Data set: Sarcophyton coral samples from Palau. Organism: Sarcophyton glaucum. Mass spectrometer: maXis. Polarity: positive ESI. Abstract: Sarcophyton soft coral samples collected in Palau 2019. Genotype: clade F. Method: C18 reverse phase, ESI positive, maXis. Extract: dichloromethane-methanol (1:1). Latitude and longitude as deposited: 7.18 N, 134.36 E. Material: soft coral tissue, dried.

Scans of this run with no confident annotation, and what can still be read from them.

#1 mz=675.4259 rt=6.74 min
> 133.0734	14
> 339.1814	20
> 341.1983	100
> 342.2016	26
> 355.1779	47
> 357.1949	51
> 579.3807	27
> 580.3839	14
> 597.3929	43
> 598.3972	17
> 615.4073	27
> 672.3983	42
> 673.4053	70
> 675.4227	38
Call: Tentative composition C42H59O7+. A better scan would help confirm this.

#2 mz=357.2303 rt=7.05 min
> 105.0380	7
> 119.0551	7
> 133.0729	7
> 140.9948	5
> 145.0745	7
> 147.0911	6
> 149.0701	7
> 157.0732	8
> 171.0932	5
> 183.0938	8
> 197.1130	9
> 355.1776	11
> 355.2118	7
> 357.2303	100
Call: Low-mass fragments fit 147.0911 C9H11N2+.

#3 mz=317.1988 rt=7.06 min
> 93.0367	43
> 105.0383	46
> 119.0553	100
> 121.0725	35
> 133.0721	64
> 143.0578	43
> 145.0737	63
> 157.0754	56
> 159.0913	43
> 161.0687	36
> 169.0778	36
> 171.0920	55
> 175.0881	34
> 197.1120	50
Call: Low-mass fragments fit 171.0920 C11H11N2+, 159.0913 C10H11N2+.

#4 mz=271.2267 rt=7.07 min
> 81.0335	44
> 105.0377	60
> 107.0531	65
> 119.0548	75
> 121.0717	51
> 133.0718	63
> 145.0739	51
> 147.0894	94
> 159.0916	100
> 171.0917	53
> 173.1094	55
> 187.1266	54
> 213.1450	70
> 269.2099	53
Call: Not annotated.

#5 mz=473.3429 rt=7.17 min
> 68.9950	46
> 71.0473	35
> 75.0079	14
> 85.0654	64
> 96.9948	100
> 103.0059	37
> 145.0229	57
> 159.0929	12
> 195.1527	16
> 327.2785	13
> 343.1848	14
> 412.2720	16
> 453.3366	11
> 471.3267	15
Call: Mass differences fit HF to 453.3366. Low-mass fragments fit 85.0654 C5H9O+, 75.0079 C2H3O3+.

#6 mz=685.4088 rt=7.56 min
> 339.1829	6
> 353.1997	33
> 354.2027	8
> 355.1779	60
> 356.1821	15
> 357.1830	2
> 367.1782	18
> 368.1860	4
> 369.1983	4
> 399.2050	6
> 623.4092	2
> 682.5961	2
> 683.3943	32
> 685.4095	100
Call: Composition C41H58NaO7+; not identified further. This ion alone may not settle the call.

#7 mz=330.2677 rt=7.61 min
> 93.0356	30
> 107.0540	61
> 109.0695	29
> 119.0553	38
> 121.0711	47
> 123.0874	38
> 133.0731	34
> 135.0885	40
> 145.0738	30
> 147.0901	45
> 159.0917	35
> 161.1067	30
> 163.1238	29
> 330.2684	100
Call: Unknown.

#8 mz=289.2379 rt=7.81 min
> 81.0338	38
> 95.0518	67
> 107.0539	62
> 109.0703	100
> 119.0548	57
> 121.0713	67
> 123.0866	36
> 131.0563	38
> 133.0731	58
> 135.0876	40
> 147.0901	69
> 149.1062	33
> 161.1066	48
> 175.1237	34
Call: Low-mass fragments fit 81.0338 C5H5O+.

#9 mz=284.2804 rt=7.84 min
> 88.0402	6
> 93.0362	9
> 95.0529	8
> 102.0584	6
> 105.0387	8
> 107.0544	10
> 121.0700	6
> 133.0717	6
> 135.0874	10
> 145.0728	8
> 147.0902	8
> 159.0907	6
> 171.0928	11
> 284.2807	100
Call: Unassigned.

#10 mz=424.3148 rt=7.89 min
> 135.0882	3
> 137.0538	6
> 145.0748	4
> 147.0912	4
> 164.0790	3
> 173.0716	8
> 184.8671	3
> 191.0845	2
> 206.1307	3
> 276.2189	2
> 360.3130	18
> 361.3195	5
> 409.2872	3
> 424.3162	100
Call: Low-mass fragments fit 147.0912 C9H11N2+.

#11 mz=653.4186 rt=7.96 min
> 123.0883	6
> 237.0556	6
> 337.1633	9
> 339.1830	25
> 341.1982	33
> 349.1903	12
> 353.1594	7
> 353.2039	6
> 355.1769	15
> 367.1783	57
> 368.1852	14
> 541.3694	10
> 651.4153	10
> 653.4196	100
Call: Unknown.

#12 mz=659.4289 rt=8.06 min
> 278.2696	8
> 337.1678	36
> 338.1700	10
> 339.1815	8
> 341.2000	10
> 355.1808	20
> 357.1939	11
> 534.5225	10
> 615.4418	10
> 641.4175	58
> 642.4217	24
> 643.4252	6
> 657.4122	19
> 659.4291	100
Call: Tentative composition C40H60NaO6+. A better scan would help confirm this.

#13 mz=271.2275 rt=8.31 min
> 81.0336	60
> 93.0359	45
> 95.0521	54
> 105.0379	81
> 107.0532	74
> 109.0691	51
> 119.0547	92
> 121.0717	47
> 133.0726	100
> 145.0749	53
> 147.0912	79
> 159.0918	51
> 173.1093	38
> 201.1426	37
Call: No confident match or formula.

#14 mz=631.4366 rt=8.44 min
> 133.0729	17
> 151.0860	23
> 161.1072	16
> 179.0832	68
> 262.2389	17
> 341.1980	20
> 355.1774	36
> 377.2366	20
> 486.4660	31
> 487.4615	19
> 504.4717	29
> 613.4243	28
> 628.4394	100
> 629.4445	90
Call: Mass differences fit H2O to 613.4243. Low-mass fragments fit 161.1072 C10H13N2+.

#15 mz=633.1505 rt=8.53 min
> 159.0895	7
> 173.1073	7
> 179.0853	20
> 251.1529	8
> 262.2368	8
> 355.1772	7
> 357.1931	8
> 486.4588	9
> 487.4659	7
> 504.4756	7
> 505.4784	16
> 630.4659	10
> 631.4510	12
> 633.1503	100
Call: Low-mass fragments fit 173.1073 C11H13N2+.

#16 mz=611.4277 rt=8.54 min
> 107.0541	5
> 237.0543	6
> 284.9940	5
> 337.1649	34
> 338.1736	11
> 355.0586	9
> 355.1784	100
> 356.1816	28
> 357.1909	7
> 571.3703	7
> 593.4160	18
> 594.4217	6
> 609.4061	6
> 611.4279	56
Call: Candidate ion formulas, none certain: C33H59N2O8+, score 0.79. If right, neutral C33H58N2O8, [M+H]+. Assuming C33H59N2O8+: peaks explained: 593.4160 C33H57N2O7+, 357.1909 C18H29O7+, 337.1649 C18H25O6+, 237.0543 C15H9O3+. Mass differences fit H2O to 593.4160.

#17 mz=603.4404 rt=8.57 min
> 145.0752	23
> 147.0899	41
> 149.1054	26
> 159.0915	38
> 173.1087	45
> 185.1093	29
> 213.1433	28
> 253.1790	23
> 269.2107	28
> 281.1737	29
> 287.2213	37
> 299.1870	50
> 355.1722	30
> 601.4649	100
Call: Low-mass fragments fit 159.0915 C10H11N2+.

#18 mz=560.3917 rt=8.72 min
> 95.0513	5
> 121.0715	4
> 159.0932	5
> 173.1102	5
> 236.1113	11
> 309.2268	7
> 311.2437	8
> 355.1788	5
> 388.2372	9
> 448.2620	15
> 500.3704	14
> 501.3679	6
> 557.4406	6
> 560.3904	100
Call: Mass differences fit C2H4O2 to 500.3704.

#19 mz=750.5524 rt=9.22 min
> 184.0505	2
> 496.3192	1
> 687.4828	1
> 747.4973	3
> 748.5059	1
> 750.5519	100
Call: Tentative composition C41H77NNaO9+. This ion alone may not settle the call.

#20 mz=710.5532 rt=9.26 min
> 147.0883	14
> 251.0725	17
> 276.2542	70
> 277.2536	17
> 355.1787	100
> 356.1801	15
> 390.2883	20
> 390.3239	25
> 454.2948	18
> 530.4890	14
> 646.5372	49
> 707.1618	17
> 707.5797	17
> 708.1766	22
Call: Mass differences fit CH2O2 + H2O to 646.5372, C6H12O6 to 530.4890.

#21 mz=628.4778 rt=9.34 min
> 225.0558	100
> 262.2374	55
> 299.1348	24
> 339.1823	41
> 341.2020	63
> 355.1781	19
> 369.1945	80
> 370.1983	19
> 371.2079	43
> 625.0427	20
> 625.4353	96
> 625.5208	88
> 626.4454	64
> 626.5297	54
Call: Unassigned.

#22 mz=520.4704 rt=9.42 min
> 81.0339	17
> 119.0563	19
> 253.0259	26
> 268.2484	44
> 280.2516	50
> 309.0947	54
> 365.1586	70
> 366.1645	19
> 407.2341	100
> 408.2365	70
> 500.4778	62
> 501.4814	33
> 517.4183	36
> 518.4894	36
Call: Low-mass fragments fit 81.0339 C5H5O+.

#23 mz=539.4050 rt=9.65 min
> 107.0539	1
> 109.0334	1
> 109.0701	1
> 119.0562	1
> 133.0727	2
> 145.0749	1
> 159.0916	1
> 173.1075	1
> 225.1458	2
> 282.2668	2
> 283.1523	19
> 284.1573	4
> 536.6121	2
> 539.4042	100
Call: Low-mass fragments fit 173.1075 C11H13N2+, 159.0916 C10H11N2+.

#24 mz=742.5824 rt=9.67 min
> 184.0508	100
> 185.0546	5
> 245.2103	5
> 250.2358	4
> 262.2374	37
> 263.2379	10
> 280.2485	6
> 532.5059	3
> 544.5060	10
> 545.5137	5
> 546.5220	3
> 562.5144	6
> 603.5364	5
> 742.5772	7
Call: Composition C42H80NO9+; not identified further.

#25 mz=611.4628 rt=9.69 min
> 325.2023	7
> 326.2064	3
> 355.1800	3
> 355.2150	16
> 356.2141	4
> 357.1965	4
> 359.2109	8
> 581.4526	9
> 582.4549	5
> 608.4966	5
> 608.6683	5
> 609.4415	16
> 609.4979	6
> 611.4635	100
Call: Mass differences fit CH2O to 581.4526.

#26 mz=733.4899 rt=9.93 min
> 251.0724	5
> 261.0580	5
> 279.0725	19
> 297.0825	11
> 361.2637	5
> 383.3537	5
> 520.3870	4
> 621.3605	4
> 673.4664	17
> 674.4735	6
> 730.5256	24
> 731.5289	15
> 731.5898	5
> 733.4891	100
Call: Mass differences fit C2H4O2 to 673.4664.

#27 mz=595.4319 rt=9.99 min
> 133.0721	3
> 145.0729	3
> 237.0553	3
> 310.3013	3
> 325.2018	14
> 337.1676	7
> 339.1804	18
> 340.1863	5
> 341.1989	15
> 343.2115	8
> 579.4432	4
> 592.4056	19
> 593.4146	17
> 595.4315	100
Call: No confident match or formula.

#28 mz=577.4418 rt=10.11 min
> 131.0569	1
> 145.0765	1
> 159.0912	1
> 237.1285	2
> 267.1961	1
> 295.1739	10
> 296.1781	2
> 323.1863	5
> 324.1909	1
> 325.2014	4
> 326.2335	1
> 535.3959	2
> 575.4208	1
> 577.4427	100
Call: Low-mass fragments fit 159.0912 C10H11N2+, 145.0765 C9H9N2+.

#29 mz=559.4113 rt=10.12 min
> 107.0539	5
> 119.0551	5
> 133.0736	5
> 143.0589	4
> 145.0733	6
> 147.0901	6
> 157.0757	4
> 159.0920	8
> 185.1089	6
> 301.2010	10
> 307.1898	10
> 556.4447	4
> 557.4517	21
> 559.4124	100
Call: Low-mass fragments fit 159.0920 C10H11N2+, 157.0757 C10H9N2+.
